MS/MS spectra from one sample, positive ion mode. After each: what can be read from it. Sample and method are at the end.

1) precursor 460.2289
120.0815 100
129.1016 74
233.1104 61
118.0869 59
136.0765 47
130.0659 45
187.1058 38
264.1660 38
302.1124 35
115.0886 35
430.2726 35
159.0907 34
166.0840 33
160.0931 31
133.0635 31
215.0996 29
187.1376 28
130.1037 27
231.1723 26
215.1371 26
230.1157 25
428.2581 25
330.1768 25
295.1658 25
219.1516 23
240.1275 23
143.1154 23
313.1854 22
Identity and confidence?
Fragments with one fitting formula: 159.0907 C10H11N2+, 120.0815 C8H10N+, 118.0869 C5H12NO2+. tR 4.0 min.

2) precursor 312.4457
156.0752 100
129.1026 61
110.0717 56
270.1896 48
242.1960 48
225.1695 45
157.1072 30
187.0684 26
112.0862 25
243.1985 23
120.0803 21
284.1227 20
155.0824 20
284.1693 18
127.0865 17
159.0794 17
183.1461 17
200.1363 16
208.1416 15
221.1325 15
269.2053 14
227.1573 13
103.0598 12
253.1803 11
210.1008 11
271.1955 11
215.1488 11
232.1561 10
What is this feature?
Not annotated. tR 4.0 min.

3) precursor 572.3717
184.0719 100
104.1083 25
186.0731 9
166.0643 9 C12H8N+
258.1083 8 C8H21NO6P+
572.3665 8 C30H55NO7P+ precursor
133.0842 7
365.1255 7
123.0817 7
211.2087 6
555.3558 6
247.1993 6
178.1226 6 C11H16NO+
554.3511 6
173.0793 6 C8H13O4+
421.3055 5
478.3206 5
124.0805 5
135.0845 5
258.2819 5
467.2639 5
332.2183 5
332.9893 5
273.0916 5
271.1895 5 C15H27O4+
199.0781 5
395.2088 5
485.2714 5
Best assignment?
Best ion formula, uncertain: C30H55NO7P+. This scan alone may not settle the call. Confidence 0.74. tR 6.9 min.

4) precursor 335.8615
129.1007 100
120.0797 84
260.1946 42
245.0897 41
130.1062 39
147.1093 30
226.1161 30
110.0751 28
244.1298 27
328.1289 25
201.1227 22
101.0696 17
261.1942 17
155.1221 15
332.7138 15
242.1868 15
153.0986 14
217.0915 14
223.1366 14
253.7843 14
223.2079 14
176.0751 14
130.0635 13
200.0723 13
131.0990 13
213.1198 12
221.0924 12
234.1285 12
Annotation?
Fragments with one fitting formula: 120.0797 C8H10N+, 101.0696 C4H9N2O+. tR 3.9 min.

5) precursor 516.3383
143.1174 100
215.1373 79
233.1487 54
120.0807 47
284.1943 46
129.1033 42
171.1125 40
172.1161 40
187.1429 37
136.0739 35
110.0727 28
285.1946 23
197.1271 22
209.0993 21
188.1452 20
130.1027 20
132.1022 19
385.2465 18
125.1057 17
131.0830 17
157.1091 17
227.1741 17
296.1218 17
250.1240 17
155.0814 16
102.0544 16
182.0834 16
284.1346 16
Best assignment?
Fragments with one fitting formula: 132.1022 C6H14NO2+, 120.0807 C8H10N+, 102.0544 C4H8NO2+. tR 4.4 min.

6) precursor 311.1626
135.0441 100 C8H7O2+
161.0960 94 C11H13O+
136.0451 16
162.1035 14 C11H14O+•
93.0720 10
246.1251 10
117.0758 10
127.1078 9
112.9917 9
92.0327 8
123.0816 8
193.0960 8
163.0594 8
184.0724 8
147.0496 8
125.0610 7
137.0530 7
146.0755 7
193.1237 7
109.0667 7
111.0792 7 C7H11O+
174.1310 7
189.0403 7
137.0949 7 C9H13O+
151.1077 7
172.9578 7
97.9934 7
177.0522 7
Best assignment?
[M+H]+ of C20H22O3; probably Avobenzone, COc1ccc(C(=O)CC(=O)c2ccc(C(C)(C)C)cc2)cc1 or a near isomer. Class: Linear 1,3-diarylpropanoids. Confidence 0.90. tR 6.8 min.
Candidates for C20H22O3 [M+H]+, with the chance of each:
  Avobenzone, COc1ccc(C(=O)CC(=O)c2ccc(C(C)(C)C)cc2)cc1, p=34%
  1-(4-tert-butylphenyl)-3-(3-methoxyphenyl)propane-1,3-dione, COc1cccc(C(=O)CC(=O)c2ccc(C(C)(C)C)cc2)c1, p=4%
  something else, p=62%

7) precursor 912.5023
261.1425 100
243.1292 91
437.1970 30
375.2302 29
356.2187 28
616.3523 27 C27H54NO14+
657.3280 26 C36H49O11+
419.2347 24
374.2287 23
687.3925 21
348.1856 20
488.3106 19
500.2876 18
670.3926 17
453.1654 17
494.3290 17 C24H48NO9+
528.3170 17 C27H46NO9+
438.1941 17
501.2885 17 C22H45O12+
244.1288 16 C13H19NNaO2+
502.3011 16 C25H44NO9+
568.3618 16
577.1727 16
249.1218 15
292.1068 15
529.2998 15
263.1551 15
383.2277 15 C17H35O9+
Which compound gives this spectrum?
Best ion formula, uncertain: C48H75NNaO14+. Confidence 0.58. tR 6.2 min.
Candidates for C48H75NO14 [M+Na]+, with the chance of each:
  CCOC(=O)C(C)=CCC1C=C(C)CC(C)CC(OC)C2OC(O)(C(=O)C(=O)N3CCCCC3C(=O)OC(C(C)=CC3CCC(O)C(OC)C3)C(C)C(O)CC1=O)C(C)CC2OC, p=14%
  COC1CC(C=C(C)C2OC(=O)C3CCCCN3C(=O)C(=O)C3(O)OC(C(OC)CC(C)CC(C)=CC(CC=CCCCC(=O)O)C(=O)CC(O)C2C)C(OC)CC3C)CCC1O, p=12%
  COC1CC(C=C(C)C2OC(=O)C3CCCCN3C(=O)C(=O)C3(O)OC(C(OC)CC(C)CC(C)=CC(CC=CC(=O)OC(C)C)C(=O)CC(O)C2C)C(OC)CC3C)CCC1O, p=7%
  something else, p=67%

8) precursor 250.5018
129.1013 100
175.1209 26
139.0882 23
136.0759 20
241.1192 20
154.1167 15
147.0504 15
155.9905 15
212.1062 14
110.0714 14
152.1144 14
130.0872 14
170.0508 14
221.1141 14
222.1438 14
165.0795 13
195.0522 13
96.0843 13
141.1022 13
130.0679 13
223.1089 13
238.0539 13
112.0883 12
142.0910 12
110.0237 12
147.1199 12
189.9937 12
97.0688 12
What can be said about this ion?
Unknown. tR 3.4 min.

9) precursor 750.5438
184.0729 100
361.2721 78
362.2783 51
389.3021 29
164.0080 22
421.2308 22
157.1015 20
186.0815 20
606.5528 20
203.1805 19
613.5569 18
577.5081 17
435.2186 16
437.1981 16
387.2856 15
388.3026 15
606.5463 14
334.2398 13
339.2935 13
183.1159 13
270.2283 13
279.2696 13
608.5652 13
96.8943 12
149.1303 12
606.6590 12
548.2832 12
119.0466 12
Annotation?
Fragments with one fitting formula: 157.1015 C12H13+. tR 6.4 min.

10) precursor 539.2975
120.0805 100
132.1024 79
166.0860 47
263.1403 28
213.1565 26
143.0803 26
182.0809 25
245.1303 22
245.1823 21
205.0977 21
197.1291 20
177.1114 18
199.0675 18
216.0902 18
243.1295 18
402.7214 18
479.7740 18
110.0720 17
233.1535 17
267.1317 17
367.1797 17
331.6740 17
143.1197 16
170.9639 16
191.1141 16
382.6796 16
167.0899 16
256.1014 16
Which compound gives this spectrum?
Fragments with one fitting formula: 132.1024 C6H14NO2+, 120.0805 C8H10N+. tR 4.1 min.

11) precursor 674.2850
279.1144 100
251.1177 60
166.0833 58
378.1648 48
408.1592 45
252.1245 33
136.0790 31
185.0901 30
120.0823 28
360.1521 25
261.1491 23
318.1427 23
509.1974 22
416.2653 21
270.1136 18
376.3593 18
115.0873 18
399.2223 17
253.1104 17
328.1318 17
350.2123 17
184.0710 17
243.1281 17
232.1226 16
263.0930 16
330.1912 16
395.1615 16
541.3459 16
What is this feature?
Not annotated. tR 4.3 min.

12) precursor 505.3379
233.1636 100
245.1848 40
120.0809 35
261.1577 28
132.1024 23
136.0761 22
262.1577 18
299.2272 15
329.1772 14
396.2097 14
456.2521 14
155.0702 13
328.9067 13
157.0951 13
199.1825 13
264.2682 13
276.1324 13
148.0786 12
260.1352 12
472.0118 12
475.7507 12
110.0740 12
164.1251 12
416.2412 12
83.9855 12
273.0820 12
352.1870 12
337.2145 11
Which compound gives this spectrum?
Fragments with one fitting formula: 155.0702 C8H11O3+, 136.0761 C8H10NO+, 132.1024 C6H14NO2+, 120.0809 C8H10N+. tR 4.7 min.

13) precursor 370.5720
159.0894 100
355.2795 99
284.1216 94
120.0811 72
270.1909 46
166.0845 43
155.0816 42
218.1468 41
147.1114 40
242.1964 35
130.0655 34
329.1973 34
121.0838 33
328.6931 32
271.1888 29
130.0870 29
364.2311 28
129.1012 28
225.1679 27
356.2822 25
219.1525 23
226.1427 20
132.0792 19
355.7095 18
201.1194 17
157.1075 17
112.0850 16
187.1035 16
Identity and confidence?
Fragments with one fitting formula: 147.1114 C6H15N2O2+, 130.0655 C9H8N+, 120.0811 C8H10N+. tR 4.1 min.

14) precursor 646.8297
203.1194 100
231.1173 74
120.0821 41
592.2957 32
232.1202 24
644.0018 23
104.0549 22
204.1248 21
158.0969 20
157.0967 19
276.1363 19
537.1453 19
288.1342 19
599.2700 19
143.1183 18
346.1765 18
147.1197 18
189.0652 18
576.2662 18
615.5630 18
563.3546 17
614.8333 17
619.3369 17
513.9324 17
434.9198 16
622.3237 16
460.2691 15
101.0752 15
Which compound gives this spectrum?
Fragments with one fitting formula: 158.0969 C11H12N+, 143.1183 C7H15N2O+. tR 4.1 min.

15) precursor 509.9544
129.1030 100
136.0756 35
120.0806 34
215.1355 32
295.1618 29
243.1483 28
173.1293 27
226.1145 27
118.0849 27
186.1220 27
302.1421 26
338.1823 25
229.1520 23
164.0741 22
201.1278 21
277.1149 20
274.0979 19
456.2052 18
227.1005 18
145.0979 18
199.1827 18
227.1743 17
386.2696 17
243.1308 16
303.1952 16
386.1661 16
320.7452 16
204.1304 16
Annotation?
Fragments with one fitting formula: 120.0806 C8H10N+, 118.0849 C5H12NO2+. tR 4.1 min.

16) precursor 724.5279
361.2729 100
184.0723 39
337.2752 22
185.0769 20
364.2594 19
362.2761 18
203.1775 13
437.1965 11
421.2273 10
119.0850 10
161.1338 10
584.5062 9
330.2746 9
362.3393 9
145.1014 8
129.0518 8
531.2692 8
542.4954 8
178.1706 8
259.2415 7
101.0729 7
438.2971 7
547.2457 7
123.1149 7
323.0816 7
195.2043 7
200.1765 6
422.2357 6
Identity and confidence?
Fragments with one fitting formula: 145.1014 C11H13+, 119.0850 C9H11+. tR 6.4 min.

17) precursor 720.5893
184.0724 100
361.2698 23 C23H37O3+
577.5152 16 C37H69O4+
421.2340 15
185.0749 9
422.2354 7
104.1075 4
720.5839 4 C40H83NO7P+ precursor
718.5679 4
578.5200 4
133.0840 3
146.9823 3
159.1288 3
423.2542 3
364.2566 3
269.2220 3
109.1021 3
168.0625 3
184.1187 3
259.2540 3
117.0702 2
157.0941 2
215.1327 2
233.1920 2
175.1610 2
421.1627 2
132.0748 2
496.6043 2
What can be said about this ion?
Likely the lipid PC O-32:0 (C40H82NO7P, [M+H]+). Confidence 0.75. tR 6.7 min.

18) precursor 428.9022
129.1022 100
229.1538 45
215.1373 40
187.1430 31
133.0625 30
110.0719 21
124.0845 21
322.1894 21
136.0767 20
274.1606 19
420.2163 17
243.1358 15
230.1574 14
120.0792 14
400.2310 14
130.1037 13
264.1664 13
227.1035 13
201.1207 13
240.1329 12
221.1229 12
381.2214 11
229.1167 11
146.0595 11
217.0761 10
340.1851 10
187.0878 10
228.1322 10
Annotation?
Fragments with one fitting formula: 129.1022 C6H13N2O+. tR 3.5 min.

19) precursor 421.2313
146.9809 100 C2H5NaO4P+
321.1422 94 C12H27NaO6P+
221.0534 68 C6H15NaO5P+
203.0404 52
421.2281 40 C18H39NaO7P+ precursor
322.1446 25
337.2092 19
108.0457 14
339.2359 14
184.0780 13
119.0812 12
141.0804 12
176.0250 12
192.9554 12
137.1300 11
230.0879 11
181.0984 11
231.1686 11
109.1000 11 C8H13+
377.2198 11
323.0776 10
419.1905 10
234.1432 10
297.1638 10
319.1840 10
365.2319 10
404.2506 10
162.9426 10
What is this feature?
[M+Na]+ of C18H39O7P; best candidate, uncertain: Tri(butoxyethyl)phosphate, CCCCOCCOP(=O)(OCCOCCCC)OCCOCCCC. Confidence 0.61. tR 6.3 min.
Candidates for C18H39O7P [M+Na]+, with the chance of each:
  Tri(butoxyethyl)phosphate, CCCCOCCOP(=O)(OCCOCCCC)OCCOCCCC, p=66%
  something else, p=34%

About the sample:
Organism: Homo sapiens
MS platform: maXis
Material: cystic fibrosis sputum
Treatment: uncultured sputum
Clinical group: cystic fibrosis
Data set: WinCF pH Experiment Dec 2015
